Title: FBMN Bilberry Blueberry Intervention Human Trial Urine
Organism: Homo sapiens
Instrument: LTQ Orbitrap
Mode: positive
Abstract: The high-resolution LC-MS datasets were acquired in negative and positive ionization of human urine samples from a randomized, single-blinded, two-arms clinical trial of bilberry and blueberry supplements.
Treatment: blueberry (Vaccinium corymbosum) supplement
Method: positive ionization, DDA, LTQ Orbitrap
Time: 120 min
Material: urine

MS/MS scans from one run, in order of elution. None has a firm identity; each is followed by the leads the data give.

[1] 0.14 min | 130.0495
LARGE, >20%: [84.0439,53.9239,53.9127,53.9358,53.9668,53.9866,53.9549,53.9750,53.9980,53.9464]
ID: Tentative composition C5H8NO3+. This spectrum alone may not be enough to confirm it. Much of the strong signal is not assigned to this ion.

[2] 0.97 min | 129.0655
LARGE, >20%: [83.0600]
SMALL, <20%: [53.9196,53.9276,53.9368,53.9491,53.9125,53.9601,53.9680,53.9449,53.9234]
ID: Tentative composition C5H9N2O2+. Much of the strong signal is not assigned to this ion.

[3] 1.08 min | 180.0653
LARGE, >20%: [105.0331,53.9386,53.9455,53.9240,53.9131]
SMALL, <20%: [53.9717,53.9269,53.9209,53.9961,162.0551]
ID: Tentatively Hippuric acid, O=C(O)CNC(=O)c1ccccc1 or a related isomer (C9H9NO3, [M+H]+). Much of the strong signal is not assigned to this ion.
